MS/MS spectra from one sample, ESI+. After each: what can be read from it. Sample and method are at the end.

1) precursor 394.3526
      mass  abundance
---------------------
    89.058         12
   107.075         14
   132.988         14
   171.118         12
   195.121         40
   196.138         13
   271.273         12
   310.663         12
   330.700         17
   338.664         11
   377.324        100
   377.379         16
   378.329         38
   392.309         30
The ion is C21H48NO5+. This scan alone may not settle the call. Some main peaks are unassigned, so the spectrum may be mixed. It comes off at 7.0 min.

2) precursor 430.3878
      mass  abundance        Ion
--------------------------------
    89.058          9
   188.136          9
   194.124         10
   201.167          9
   254.248         10 C16H32NO+
   311.297        100 C20H39O2+
   312.298         41
   313.312         10 C20H41O2+
   369.289          9
   370.914         10
   403.200         12
   428.335          9
   428.379         16
   430.389         86 C25H52NO4+ precursor
Best ion formula, uncertain: C25H52NO4+. This scan alone may not settle the call. Confidence 0.75. It comes off at 7.0 min.

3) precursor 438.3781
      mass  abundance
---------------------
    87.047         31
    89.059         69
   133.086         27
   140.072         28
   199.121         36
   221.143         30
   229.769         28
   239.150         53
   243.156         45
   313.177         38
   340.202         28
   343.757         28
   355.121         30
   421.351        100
The ion is C23H52NO6+. This scan alone may not settle the call. Some main peaks are unassigned, so the spectrum may be mixed. It comes off at 7.0 min.

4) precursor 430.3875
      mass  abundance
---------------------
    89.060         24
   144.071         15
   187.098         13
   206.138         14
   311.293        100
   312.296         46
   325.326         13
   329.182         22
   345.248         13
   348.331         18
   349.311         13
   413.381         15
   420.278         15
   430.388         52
Best ion formula, uncertain: C25H52NO4+. This scan alone may not settle the call. It comes off at 7.1 min.

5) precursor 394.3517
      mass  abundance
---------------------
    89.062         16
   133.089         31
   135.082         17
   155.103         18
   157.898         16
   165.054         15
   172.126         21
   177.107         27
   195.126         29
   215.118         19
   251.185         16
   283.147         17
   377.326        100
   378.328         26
The ion is C21H48NO5+. This scan alone may not settle the call. It comes off at 7.1 min.

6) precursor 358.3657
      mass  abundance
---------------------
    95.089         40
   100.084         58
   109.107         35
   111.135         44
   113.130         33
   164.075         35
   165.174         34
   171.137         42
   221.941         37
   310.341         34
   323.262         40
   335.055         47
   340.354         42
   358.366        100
Best ion formula, uncertain: C22H48NO2+. This scan alone may not settle the call. Some main peaks are unassigned, so the spectrum may be mixed. It comes off at 7.1 min.

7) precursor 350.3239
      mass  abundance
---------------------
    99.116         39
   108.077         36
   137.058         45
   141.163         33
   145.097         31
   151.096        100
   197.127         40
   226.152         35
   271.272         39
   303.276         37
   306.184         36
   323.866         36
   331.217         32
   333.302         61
Best ion formula, uncertain: C19H44NO4+. This scan alone may not settle the call. Some main peaks are unassigned, so the spectrum may be mixed. It comes off at 7.1 min.

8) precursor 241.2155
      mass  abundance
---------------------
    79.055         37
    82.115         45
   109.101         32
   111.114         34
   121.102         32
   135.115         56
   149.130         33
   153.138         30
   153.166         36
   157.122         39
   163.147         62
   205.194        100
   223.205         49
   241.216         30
The ion is C15H29O2+. Some main peaks are unassigned, so the spectrum may be mixed. It comes off at 7.1 min.

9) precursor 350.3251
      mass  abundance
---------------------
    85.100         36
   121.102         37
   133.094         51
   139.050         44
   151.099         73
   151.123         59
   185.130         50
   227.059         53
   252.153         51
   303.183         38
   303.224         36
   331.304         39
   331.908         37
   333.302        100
Best ion formula, uncertain: C19H44NO4+. This scan alone may not settle the call. Some main peaks are unassigned, so the spectrum may be mixed. It comes off at 7.1 min.

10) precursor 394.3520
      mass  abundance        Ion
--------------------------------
   105.053         13
   133.086         27
   151.100         25
   177.112         20
   195.123         79 C8H19O5+
   195.153         10
   196.129         19
   197.130         12
   211.755         10
   259.168         10
   339.033         11
   377.323        100 C21H45O5+
   377.416         14
   378.329         23
Best ion formula, uncertain: C21H48NO5+. Confidence 0.85. It comes off at 7.2 min.
Possible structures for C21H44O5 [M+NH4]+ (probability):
  2-[2-[2-(2-tridecoxyethoxy)ethoxy]ethoxy]ethanol, CCCCCCCCCCCCCOCCOCCOCCOCCO (11%)
  none of these (89%)

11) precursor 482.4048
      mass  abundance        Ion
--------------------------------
    87.047          7
    89.059          9
   133.087         28
   175.105          8
   177.112          9
   225.041          8
   283.027         12
   283.173         37 C12H27O7+
   359.313          7
   465.379        100 C25H53O7+
   466.381         18
   466.947          9
   467.384          8
   482.403         61 C25H56NO7+ precursor
C25H56NO7+; most likely C25H52O7 as [M+NH4]+. No structure assigned. Likely class: Organooxygen compounds. This scan alone may not settle the call. Confidence 0.84. It comes off at 7.2 min.
Possible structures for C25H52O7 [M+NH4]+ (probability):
  CCCCCCCCCCCCCOCCOCCOCCOCCOCCOCCO (27%)
  CC(C)CCCCCCCCCCOCCOCCOCCOCCOCCOCCO (12%)
  none of these (61%)

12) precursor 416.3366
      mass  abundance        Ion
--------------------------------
    96.084         18
   114.092         17 C6H12NO+
   125.063         17
   127.076         19 C7H11O2+
   147.064         19 C6H11O4+
   163.101         19
   188.129        100 C9H18NO3+
   188.163         15 C10H22NO2+
   206.137         38 C9H20NO4+
   209.159         19
   321.306         15
   335.189         16
   398.349         17
   416.339         50
C23H46NO5+; most likely C23H45NO5 as [M+H]+. No structure assigned. Likely class: Fatty Acyls. This scan alone may not settle the call. Confidence 0.90. It comes off at 7.3 min.
Possible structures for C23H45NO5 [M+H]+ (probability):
  CCCCCCCCCCCCCC(=O)OCCCNC(=O)C(O)C(C)(C)CO (in silico) (13%)
  none of these (87%)

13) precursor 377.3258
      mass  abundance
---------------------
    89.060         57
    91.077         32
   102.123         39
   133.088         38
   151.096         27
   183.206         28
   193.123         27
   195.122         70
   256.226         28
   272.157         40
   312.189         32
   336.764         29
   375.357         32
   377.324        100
The ion is C21H45O5+. This scan alone may not settle the call. It comes off at 7.3 min.

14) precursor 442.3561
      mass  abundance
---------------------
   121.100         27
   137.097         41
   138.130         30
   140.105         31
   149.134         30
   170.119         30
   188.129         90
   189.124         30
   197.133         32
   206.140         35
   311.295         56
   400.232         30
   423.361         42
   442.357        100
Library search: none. No confident formula. Fragments with one fitting formula: 170.119 C9H16NO2+, 137.097 C9H13O+. It comes off at 7.4 min.

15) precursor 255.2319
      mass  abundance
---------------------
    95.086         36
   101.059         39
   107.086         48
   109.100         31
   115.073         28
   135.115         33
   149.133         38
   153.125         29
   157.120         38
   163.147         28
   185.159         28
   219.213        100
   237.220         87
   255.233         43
The ion is C16H31O2+. It comes off at 7.4 min.

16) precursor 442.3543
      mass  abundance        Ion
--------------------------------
   140.069         13 C7H10NO2+
   170.119         13 C9H16NO2+
   171.119         12
   188.129        100 C9H18NO3+
   189.130         29
   206.140         31 C9H20NO4+
   219.211         12  C16H27+
   226.876         11
   228.069         18
   284.806         11
   311.296         34 C20H39O2+
   312.339         16
   343.264         12 C23H35O2+
   442.351         41 C25H48NO5+ precursor
Best ion formula, uncertain: C25H48NO5+. This scan alone may not settle the call. Confidence 0.79. It comes off at 7.4 min.

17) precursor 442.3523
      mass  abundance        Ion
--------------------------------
   101.029         11
   102.055         10 C4H8NO2+
   107.073         12
   125.096          9  C8H13O+
   131.083         11
   140.105         11
   170.125         13
   188.128        100 C9H18NO3+
   189.135         19
   206.139         13 C9H20NO4+
   207.146          8
   352.317         14
   424.360          9
   442.355         51 C25H48NO5+ precursor
Best ion formula, uncertain: C25H48NO5+. This scan alone may not settle the call. Confidence 0.79. It comes off at 7.5 min.

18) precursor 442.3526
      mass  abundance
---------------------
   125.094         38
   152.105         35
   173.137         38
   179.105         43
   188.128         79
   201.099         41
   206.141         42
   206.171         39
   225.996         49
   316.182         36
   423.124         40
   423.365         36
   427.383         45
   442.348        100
The ion is C25H48NO5+. This scan alone may not settle the call. Some main peaks are unassigned, so the spectrum may be mixed. It comes off at 7.5 min.

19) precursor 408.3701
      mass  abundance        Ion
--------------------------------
    89.061          7
   133.088         15
   177.110          8
   195.124         25 C8H19O5+
   196.125          6
   197.227          6  C14H29+
   285.281          7
   391.342        100 C22H47O5+
   391.405          5
   392.343         28
Tentatively 2-[2-[2-(2-tetradecoxyethoxy)ethoxy]ethoxy]ethanol, CCCCCCCCCCCCCCOCCOCCOCCOCCO or a related isomer (C22H46O5, [M+NH4]+). Likely class: Organooxygen compounds. Confidence 0.59. It comes off at 7.6 min.
Possible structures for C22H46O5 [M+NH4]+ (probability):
  2-[2-[2-(2-tetradecoxyethoxy)ethoxy]ethoxy]ethanol, CCCCCCCCCCCCCCOCCOCCOCCOCCO (59%)
  none of these (41%)

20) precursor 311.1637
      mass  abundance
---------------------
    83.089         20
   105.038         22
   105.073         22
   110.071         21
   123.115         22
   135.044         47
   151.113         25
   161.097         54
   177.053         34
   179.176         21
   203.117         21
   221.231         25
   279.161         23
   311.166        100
Tentatively Avobenzone, COc1ccc(C(=O)CC(=O)c2ccc(C(C)(C)C)cc2)cc1 (C20H22O3, [M+H]+). Some main peaks are unassigned, so the spectrum may be mixed. It comes off at 7.6 min.

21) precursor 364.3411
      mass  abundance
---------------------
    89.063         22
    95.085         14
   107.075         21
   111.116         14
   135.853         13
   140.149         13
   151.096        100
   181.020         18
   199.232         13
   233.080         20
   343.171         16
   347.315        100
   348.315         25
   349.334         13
Best ion formula, uncertain: C20H46NO4+. It comes off at 7.6 min.

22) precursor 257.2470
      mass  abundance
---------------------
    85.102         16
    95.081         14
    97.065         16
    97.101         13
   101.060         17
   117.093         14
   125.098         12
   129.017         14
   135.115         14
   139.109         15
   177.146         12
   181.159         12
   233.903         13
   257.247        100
The ion is C16H33O2+. May be an in-source fragment. It comes off at 7.8 min.

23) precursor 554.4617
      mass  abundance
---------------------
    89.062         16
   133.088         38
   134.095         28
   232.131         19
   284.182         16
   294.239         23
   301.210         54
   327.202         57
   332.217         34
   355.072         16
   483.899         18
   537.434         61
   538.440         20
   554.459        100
The ion is C29H64NO8+. This scan alone may not settle the call. It comes off at 7.8 min.

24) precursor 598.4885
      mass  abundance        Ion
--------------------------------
    89.062          9
   117.094          2
   125.130          2
   133.085         20
   177.111         10
   211.242          2  C15H31+
   221.136          5
   283.172          3
   301.210          2
   371.224          6
   581.461         40 C31H65O9+
   582.466         14
   583.462          5
   598.489        100
C31H68NO9+; most likely C31H64O9 as [M+NH4]+. No structure assigned. Likely class: Organooxygen compounds. Confidence 0.78. It comes off at 7.9 min.
Possible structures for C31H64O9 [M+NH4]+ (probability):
  CCCCCCCCCCCCCCCOCCOCCOCCOCCOCCOCCOCCOCCO (51%)
  none of these (49%)

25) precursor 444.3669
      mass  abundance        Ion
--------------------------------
   124.078         14
   152.107         16 C9H14NO+
   170.124         35
   188.127        100 C9H18NO3+
   206.139         47 C9H20NO4+
   207.149         18
   208.174         15
   217.190         15
   234.156         16
   282.964         14
   298.281         14
   303.235         18
   313.272         15 C19H37O3+
   444.366         85 C25H50NO5+ precursor
Best ion formula, uncertain: C25H50NO5+. This scan alone may not settle the call. Confidence 0.77. It comes off at 7.9 min.

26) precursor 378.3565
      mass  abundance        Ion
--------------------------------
    85.102         14   C6H13+
   107.071         15 C4H11O3+
   133.086         13
   151.097        100 C6H15O4+
   152.097         12
   155.182         13
   156.135         11
   158.023         12
   184.897         14
   250.087         15
   334.830         12
   361.329         33 C21H45O4+
   362.338         14
   376.290         12
Best ion formula, uncertain: C21H48NO4+. Confidence 0.66. It comes off at 7.9 min.
Possible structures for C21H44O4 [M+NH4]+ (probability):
  2-[2-(2-pentadecoxyethoxy)ethoxy]ethanol, CCCCCCCCCCCCCCCOCCOCCOCCO (45%)
  none of these (55%)

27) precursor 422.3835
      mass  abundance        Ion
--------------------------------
    89.062         10
   133.087         16
   177.111          7
   195.122         29 C8H19O5+
   299.291          5
   405.357        100 C23H49O5+
   406.362         39
   422.379          6 C23H52NO5+ precursor
Tentatively 2-[2-[2-(2-pentadecoxyethoxy)ethoxy]ethoxy]ethanol, CCCCCCCCCCCCCCCOCCOCCOCCOCCO or a related isomer (C23H48O5, [M+NH4]+). Likely class: Organooxygen compounds. Confidence 0.63. It comes off at 8.0 min.
Possible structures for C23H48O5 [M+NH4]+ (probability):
  2-[2-[2-(2-pentadecoxyethoxy)ethoxy]ethoxy]ethanol, CCCCCCCCCCCCCCCOCCOCCOCCOCCO (63%)
  none of these (37%)

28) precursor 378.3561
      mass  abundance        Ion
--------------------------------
    89.061         12
    97.104         11
   127.148         11   C9H19+
   133.085          9
   151.097         38 C6H15O4+
   152.101          8
   157.110          9
   255.267          8
   327.404         10
   335.161          8
   361.329        100 C21H45O4+
   362.326         13 C20H44NO4+
   362.391         10
   363.342         17
Tentatively 2-[2-(2-pentadecoxyethoxy)ethoxy]ethanol, CCCCCCCCCCCCCCCOCCOCCOCCO or a related isomer (C21H44O4, [M+NH4]+). This scan alone may not settle the call. Confidence 0.64. It comes off at 8.0 min.
Possible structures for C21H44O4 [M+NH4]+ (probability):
  2-[2-(2-pentadecoxyethoxy)ethoxy]ethanol, CCCCCCCCCCCCCCCOCCOCCOCCO (64%)
  none of these (36%)

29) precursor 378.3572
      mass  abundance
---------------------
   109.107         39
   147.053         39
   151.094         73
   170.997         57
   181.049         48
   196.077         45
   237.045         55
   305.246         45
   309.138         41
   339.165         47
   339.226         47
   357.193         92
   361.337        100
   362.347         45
Best ion formula, uncertain: C21H48NO4+. This scan alone may not settle the call. Some main peaks are unassigned, so the spectrum may be mixed. It comes off at 8.0 min.

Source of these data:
Species: Homo sapiens
Instrument: maXis
This injection: method: C18 positive ESI, maXis Q-TOF; material: skin swab, Face; treatment: common beauty products applied; time: week 5.5; clinical group: healthy
Study: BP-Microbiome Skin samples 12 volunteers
